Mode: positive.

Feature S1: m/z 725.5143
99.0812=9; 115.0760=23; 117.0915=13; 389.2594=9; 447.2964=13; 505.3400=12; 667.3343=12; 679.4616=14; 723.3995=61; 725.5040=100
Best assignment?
Best ion formula, uncertain: C41H74O8P+. This ion alone may not settle the call. RT = 9.3 min

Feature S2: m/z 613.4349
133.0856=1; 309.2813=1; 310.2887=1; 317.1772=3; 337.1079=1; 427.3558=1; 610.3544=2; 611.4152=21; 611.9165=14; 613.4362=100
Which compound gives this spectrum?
Best ion formula, uncertain: C32H62NaO9+. This ion alone may not settle the call. RT = 8.5 min

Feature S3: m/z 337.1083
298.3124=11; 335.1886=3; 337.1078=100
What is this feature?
Best ion formula, uncertain: C18H18NaO5+. A better scan would help confirm this. RT = 9.1 min

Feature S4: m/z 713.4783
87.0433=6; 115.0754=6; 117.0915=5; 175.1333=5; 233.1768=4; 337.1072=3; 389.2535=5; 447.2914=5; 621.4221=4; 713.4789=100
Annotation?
By mass alone: 87.0433 C4H7O2+. RT = 9.4 min

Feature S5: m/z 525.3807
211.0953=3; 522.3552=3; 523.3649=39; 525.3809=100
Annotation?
Best ion formula, uncertain: C28H54NaO7+. A better scan would help confirm this. RT = 8.6 min

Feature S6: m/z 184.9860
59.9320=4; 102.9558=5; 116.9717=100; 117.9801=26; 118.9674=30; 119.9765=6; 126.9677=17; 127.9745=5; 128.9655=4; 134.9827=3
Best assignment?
Reads as inorganic or metal-containing ion. RT = 10.8 min

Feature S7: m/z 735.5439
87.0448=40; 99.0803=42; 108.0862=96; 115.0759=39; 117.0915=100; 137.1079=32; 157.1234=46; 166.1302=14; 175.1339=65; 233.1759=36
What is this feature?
Best ion formula, uncertain: C42H76N2O6P+. A better scan would help confirm this. RT = 9.5 min

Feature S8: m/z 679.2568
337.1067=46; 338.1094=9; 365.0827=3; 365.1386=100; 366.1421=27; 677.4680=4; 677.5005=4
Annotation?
Tentative formulas, best first: C40H39O10+ 0.13. RT = 9.5 min

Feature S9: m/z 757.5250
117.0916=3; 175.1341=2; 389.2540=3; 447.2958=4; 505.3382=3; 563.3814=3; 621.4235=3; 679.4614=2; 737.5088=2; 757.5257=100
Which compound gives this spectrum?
Best ion formula, uncertain: C42H75N2NaO6P+. This ion alone may not settle the call. RT = 9.5 min

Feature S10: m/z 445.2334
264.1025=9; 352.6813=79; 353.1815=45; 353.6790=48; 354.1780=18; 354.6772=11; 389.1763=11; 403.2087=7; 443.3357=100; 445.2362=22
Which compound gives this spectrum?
Best ion formula, uncertain: C20H39NaO7P+. A better scan would help confirm this. Much of the strong signal is not assigned to this ion. RT = 11.3 min

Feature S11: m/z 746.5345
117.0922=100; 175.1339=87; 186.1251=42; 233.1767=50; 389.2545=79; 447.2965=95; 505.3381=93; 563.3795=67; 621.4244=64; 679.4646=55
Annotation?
No annotation. RT = 9.4 min

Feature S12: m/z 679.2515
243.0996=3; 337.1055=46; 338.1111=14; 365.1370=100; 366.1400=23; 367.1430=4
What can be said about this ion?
Tentative formulas, best first: C29H43O18+ 0.11. RT = 11.2 min

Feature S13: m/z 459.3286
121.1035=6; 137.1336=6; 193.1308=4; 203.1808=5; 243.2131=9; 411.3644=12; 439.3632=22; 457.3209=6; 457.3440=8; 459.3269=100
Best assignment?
Best ion formula, uncertain: C30H44NaO2+. This ion alone may not settle the call. RT = 9.0 min

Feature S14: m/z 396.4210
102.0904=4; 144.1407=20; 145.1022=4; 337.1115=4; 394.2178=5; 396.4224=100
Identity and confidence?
Best ion formula, uncertain: C26H54NO+. RT = 10.4 min

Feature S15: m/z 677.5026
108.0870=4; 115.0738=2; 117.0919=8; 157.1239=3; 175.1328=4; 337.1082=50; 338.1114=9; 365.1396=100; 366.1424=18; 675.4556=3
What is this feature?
Best ion formula, uncertain: C37H70N2NaO7+. A better scan would help confirm this. RT = 9.1 min

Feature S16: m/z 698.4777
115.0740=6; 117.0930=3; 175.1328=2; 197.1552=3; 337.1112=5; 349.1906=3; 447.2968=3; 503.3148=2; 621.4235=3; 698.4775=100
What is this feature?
Best ion formula, uncertain: C38H69NO8P+. A better scan would help confirm this. RT = 9.1 min

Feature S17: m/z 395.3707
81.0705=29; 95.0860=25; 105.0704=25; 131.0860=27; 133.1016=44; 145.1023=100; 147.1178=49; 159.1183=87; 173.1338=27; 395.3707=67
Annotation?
C29H47+; most likely C29H50O2 as [M+H-2H2O]+. No structure assigned. RT = 9.3 min

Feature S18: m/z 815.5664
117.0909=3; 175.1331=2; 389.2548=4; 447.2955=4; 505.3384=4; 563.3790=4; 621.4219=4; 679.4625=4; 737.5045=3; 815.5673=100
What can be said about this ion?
Best ion formula, uncertain: C46H81NaO8P+. This ion alone may not settle the call. RT = 9.9 min

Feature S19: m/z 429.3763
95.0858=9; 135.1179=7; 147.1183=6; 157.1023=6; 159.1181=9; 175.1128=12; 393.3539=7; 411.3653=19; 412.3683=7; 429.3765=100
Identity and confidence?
Losses from the precursor: H2O to 411.3653, 2 H2O to 393.3539. Tentatively CCC(CCC(C)C1CCC2C3C(=O)C=C4CC(O)CCC4(C)C3CCC12C)C(C)C or a related isomer (C29H48O2, [M+H]+). RT = 9.4 min.
Chance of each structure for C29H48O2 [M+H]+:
0.24 CCC(CCC(C)C1CCC2C3C(=O)C=C4CC(O)CCC4(C)C3CCC12C)C(C)C
0.10 6alpha-hydroxystigmast-4-en-3-one, CCC(CCC(C)C1CCC2C3CC(O)C4=CC(=O)CCC4(C)C3CCC12C)C(C)C
0.05 CCC(CCC(C)C1CCC2C3C(C=O)=C4CC(O)CCC4(C)C3CCC12C)C(C)C
0.61 something else

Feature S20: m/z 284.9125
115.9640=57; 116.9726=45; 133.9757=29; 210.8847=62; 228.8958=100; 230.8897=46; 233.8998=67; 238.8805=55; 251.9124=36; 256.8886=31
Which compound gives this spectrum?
Reads as inorganic or metal-containing ion. RT = 10.7 min

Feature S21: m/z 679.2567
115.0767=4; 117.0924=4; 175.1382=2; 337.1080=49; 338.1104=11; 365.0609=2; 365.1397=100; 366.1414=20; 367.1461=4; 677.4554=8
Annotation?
Tentative formulas, best first: C40H39O10+ 0.15. RT = 9.1 min

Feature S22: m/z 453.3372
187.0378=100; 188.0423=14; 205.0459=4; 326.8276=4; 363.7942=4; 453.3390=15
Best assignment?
Best ion formula, uncertain: C28H46NaO3+. RT = 10.2 min.
Chance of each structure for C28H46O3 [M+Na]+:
0.11 Cc1c(O)cc2c(c1C=O)OC(C)(CCCC(C)CCCC(C)CCCC(C)C)CC2
0.10 Cc1cc(O)c(C=O)c2c1OC(C)(CCCC(C)CCCC(C)CCCC(C)C)CC2
0.06 CC(=O)c1c(O)ccc2c1OC(C)(CCCC(C)CCCC(C)CCCC(C)C)CC2
0.04 CC(=O)c1cc2c(cc1O)OC(C)(CCCC(C)CCCC(C)CCCC(C)C)CC2
0.69 something else

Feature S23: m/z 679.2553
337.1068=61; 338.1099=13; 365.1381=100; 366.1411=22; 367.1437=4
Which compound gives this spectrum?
Tentative formulas, best first: C40H39O10+ 0.15. RT = 10.6 min

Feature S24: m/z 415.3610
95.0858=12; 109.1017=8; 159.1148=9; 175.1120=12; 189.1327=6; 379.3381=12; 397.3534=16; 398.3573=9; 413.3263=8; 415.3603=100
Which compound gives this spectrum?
Losses from the precursor: 2 H2O to 379.3381. C28H47O2+; most likely C28H46O2 as [M+H]+. No structure assigned. RT = 9.2 min.
Chance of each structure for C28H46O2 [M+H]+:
0.08 CC(C)C(C)CCC(C)C1CCC2C3C(C=O)=C4CC(O)CCC4(C)C3CCC12C
0.06 7-Ketocampesterol, CC(C)C(C)CCC(C)C1CCC2C3C(=O)C=C4CC(O)CCC4(C)C3CCC12C
0.03 CC(C)CCCC(C)C1CCC2C3C(O)C=C4CC(=O)C(C)CC4(C)C3CCC12C
0.83 something else

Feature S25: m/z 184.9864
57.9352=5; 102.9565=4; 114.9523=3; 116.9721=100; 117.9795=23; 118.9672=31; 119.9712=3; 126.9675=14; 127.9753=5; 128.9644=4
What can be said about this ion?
Reads as inorganic or metal-containing ion. RT = 11.4 min

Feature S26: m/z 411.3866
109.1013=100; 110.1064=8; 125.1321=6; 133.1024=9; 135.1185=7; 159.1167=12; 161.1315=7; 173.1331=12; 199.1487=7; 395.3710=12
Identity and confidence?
C26H51O3+; most likely C26H50O3 as [M+H]+. No structure assigned. A better scan would help confirm this. RT = 9.3 min

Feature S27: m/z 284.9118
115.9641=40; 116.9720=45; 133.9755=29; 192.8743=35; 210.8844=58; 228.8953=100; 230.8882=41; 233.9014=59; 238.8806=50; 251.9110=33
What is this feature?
Reads as inorganic or metal-containing ion. RT = 11.3 min

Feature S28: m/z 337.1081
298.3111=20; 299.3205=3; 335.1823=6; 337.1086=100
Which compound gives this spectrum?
Best ion formula, uncertain: C18H18NaO5+. A better scan would help confirm this. RT = 9.1 min

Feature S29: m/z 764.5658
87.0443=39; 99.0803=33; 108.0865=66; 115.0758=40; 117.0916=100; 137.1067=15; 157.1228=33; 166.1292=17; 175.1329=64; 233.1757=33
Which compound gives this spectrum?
Best ion formula, uncertain: C44H79NO7P+. A better scan would help confirm this. RT = 9.7 min

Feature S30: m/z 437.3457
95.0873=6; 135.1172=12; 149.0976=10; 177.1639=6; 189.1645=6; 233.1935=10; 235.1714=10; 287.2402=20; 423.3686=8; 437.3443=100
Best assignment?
The ion is C30H45O2+. A better scan would help confirm this. RT = 8.9 min.
Chance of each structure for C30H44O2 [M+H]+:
0.08 CC1CCC2(C)CCC3(C)C(=CC(=O)C4C5(C)C=CC(=O)C(C)(C)C5CCC43C)C2C1C (in silico)
0.05 CC1(C)CCC2(C)CCC3(C)C(=CC(=O)C4C5(C)C=CC(=O)C(C)(C)C5CCC43C)C2C1 (in silico)
0.87 something else

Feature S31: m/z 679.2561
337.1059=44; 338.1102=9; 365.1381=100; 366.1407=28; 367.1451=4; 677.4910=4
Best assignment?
Tentative formulas, best first: C40H39O10+ 0.14. RT = 10.0 min

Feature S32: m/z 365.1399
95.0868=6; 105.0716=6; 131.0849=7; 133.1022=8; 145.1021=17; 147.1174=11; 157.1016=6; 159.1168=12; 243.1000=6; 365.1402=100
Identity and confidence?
Best ion formula, uncertain: C22H21O5+. RT = 8.8 min

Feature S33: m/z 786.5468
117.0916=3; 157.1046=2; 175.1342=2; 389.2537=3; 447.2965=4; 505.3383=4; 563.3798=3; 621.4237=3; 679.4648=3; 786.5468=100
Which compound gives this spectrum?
Best ion formula, uncertain: C44H78NNaO7P+. This ion alone may not settle the call. RT = 9.6 min

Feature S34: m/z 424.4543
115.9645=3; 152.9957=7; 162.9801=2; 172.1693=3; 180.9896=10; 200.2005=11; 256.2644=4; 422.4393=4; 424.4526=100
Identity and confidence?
The ion is C28H58NO+. A better scan would help confirm this. RT = 10.9 min

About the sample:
Sample origin: Homo sapiens
MS platform: maXis
Preparation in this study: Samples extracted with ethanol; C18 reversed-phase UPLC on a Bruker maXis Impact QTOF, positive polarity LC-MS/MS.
Method: C18 RP-UPLC maXis Impact positive mode
Material: feces
Clinical group: healthy late preterm infant
